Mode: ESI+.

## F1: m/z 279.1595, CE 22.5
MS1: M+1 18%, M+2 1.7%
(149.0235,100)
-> Likely formula C16H22O4 ([M+H]+, ion C16H23O4+). Likely class: Benzene and substituted derivatives. Confidence 0.77. It comes off at 775 s.
Peaks:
  m/z 149.0235 C8H5O3+
Candidates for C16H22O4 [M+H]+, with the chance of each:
  Dibutyl phthalate, CCCCOC(=O)c1ccccc1C(=O)OCCCC 44%
  Diisobutyl phthalate, CC(C)COC(=O)c1ccccc1C(=O)OCC(C)C 7%
  Butyl isobutyl phthalate, CCCCOC(=O)c1ccccc1C(=O)OCC(C)C 6%
  Octyl hydrogen phthalate, CCCCCCCCOC(=O)c1ccccc1C(=O)O 5%
  other 38%

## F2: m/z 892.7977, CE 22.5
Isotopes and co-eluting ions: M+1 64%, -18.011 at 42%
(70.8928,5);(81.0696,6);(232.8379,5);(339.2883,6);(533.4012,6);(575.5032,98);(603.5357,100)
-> Tentative composition C55H106NO7+. It comes off at 776 s.
Peaks:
  m/z 81.0696 C6H9+
  m/z 339.2883 C21H39O3+
  m/z 575.5032 C37H67O4+
  m/z 603.5357 C39H71O4+

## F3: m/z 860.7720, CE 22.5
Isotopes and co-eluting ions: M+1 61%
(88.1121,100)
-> Tentative composition C54H102NO6+. Confidence 0.90. It comes off at 776 s.

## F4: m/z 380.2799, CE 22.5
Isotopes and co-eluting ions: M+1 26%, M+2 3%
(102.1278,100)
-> Tentative composition C22H38NO4+. Confidence 0.84. It comes off at 779 s.
Peaks:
  m/z 102.1278 C6H16N+

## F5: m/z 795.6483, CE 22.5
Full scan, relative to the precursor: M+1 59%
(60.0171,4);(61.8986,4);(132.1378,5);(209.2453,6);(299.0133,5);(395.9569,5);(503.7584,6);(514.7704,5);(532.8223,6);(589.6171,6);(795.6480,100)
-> Ion formula C49H88NaO6+; adduct and structure open. Another ion of the same compound would help confirm this. It comes off at 779 s.

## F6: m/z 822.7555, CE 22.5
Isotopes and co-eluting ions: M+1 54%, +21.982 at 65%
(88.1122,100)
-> Tentative composition C51H100NO6+. Confidence 0.84. It comes off at 781 s.

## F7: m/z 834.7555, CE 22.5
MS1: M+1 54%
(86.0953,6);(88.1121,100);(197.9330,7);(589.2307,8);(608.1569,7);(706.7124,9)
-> Tentative composition C52H100NO6+. Confidence 0.72. It comes off at 781 s.

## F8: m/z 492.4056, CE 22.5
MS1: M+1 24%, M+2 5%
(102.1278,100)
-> Tentative composition C30H54NO4+. A better scan would help confirm this. Confidence 0.70. It comes off at 782 s.
Peaks:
  m/z 102.1278 C6H16N+

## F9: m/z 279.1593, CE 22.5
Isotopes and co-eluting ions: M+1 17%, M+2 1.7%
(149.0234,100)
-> Likely formula C16H22O4 ([M+H]+, ion C16H23O4+). Likely class: Benzene and substituted derivatives. Confidence 0.72. It comes off at 783 s.
Peaks:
  m/z 149.0234 C8H5O3+
Candidates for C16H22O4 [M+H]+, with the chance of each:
  Dibutyl phthalate, CCCCOC(=O)c1ccccc1C(=O)OCCCC 44%
  Diisobutyl phthalate, CC(C)COC(=O)c1ccccc1C(=O)OCC(C)C 6%
  Butyl isobutyl phthalate, CCCCOC(=O)c1ccccc1C(=O)OCC(C)C 6%
  Octyl hydrogen phthalate, CCCCCCCCOC(=O)c1ccccc1C(=O)O 4%
  other 40%

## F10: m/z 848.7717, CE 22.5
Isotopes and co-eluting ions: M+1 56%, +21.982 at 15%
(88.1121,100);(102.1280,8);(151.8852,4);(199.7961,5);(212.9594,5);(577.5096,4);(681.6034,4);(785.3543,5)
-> Tentative composition C53H102NO6+. Likely class: Glycerolipids. Confidence 0.83. It comes off at 787 s.
Peaks:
  m/z 681.6034 C42H81O6+

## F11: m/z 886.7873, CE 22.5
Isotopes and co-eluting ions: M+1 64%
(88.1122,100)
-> Tentative composition C56H104NO6+. Likely class: Glycerolipids. Confidence 0.75. It comes off at 790 s.

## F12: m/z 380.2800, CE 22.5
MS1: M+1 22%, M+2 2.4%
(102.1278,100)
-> Tentative composition C22H38NO4+. A better scan would help confirm this. Confidence 0.82. It comes off at 791 s.
Peaks:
  m/z 102.1278 C6H16N+

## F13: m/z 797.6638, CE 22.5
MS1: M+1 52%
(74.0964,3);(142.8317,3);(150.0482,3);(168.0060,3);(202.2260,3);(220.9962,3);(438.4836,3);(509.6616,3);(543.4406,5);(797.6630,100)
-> Tentative composition C49H90NaO6+. A better scan would help confirm this. It comes off at 797 s.

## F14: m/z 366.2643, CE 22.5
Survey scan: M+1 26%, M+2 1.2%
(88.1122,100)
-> Tentative composition C21H36NO4+. Confidence 0.55. It comes off at 798 s.
Peaks:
  m/z 88.1122 C5H14N+
Candidates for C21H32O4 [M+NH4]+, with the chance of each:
  CC(=O)C1(O)CCC2C3CCC4CC(O)CCC4(C)C3C(=O)CC21C 17%
  other 83%

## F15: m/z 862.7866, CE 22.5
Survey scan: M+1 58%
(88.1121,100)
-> Tentative composition C54H104NO6+. Confidence 0.74. It comes off at 798 s.
Peaks:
  m/z 88.1121 C5H14N+

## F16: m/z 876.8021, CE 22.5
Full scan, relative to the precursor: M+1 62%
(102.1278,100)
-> Tentative composition C55H106NO6+. Confidence 0.72. It comes off at 798 s.

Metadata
Organism: Homo sapiens
MS platform: Thermo Q Exactive Orbitrap
Strain: HepG2
Method: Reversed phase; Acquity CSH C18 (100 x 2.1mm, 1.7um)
Treatment: untreated control
Time: 24 h
Material: HepG2 cells
Title: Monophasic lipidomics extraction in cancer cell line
